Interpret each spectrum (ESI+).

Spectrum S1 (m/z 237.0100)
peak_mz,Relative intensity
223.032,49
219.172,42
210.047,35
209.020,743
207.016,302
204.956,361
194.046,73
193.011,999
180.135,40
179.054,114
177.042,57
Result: Likely inorganic or metal-containing ion. This scan alone may not settle the call. Elutes at 13.0 min.

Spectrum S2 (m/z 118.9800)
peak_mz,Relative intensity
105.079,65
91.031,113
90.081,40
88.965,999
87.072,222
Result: Likely inorganic or metal-containing ion. This scan alone may not settle the call. Elutes at 12.6 min.

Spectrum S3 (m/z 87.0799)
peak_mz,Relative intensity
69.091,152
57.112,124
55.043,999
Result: Ion formula C5H11O+; adduct and structure open. This scan alone may not settle the call. Some main peaks are unassigned, so the spectrum may be mixed. Elutes at 12.0 min.

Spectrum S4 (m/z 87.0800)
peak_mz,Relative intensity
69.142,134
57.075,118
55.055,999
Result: Ion formula C5H11O+; adduct and structure open. This scan alone may not settle the call. Elutes at 12.1 min.
Fragment ions: 55.055 C4H7+
Ranked candidates for C5H10O [M+H]+: Isovaleraldehyde, CC(C)CC=O: 22%; 2-methylbutanal, CCC(C)C=O: 7%; 2-Pentanone, CCCC(C)=O: 5%; 3-Pentanone, CCC(=O)CC: 3%; something else: 63%

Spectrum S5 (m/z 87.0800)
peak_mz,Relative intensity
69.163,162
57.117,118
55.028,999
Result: Ion formula C5H11O+; adduct and structure open. This scan alone may not settle the call. Some main peaks are unassigned, so the spectrum may be mixed. Elutes at 12.0 min.

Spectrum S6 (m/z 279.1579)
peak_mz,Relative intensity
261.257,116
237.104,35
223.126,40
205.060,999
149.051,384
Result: Ion formula probably C16H23O4+. This scan alone may not settle the call. Some main peaks are unassigned, so the spectrum may be mixed. Elutes at 12.0 min.

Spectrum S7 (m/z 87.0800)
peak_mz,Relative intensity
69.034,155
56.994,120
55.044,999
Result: Ion formula C5H11O+; adduct and structure open. This scan alone may not settle the call. Some main peaks are unassigned, so the spectrum may be mixed. Elutes at 12.0 min.

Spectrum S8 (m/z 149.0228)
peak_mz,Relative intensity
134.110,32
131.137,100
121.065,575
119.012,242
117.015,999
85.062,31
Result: Ion formula probably C8H5O3+. May be an in-source fragment. Some main peaks are unassigned, so the spectrum may be mixed. Elutes at 12.0 min.

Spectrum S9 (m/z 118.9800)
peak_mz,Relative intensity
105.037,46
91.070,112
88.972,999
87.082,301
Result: Likely inorganic or metal-containing ion. This scan alone may not settle the call. Elutes at 12.1 min.

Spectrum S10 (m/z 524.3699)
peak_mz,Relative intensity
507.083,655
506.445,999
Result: Ion formula probably C26H55NO7P+. This scan alone may not settle the call. Some main peaks are unassigned, so the spectrum may be mixed. Elutes at 12.8 min.

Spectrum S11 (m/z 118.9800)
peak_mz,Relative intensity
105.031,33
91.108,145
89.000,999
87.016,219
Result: Likely inorganic or metal-containing ion. This scan alone may not settle the call. Elutes at 13.1 min.

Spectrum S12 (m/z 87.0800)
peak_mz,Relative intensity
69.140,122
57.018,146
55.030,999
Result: Ion formula probably C5H11O+. This scan alone may not settle the call. Some main peaks are unassigned, so the spectrum may be mixed. Elutes at 12.1 min.

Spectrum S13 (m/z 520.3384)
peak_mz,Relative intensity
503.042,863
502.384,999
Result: Ion formula probably C26H51NO7P+. This scan alone may not settle the call. Some main peaks are unassigned, so the spectrum may be mixed. Elutes at 12.2 min.

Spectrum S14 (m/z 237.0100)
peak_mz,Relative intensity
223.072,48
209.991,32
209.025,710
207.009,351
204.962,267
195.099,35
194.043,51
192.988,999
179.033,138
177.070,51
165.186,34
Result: Likely inorganic or metal-containing ion. This scan alone may not settle the call. Elutes at 12.6 min.

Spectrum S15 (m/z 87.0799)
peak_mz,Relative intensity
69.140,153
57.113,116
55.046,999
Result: Ion formula probably C5H11O+. This scan alone may not settle the call. Some main peaks are unassigned, so the spectrum may be mixed. Elutes at 12.0 min.

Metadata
Species: Homo sapiens
Acquired on: LTQ Orbitrap Velos (Thermo Scientific)
Material: maternal plasma
Project: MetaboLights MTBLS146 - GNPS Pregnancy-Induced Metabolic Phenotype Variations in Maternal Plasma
Keywords: Homo sapiens
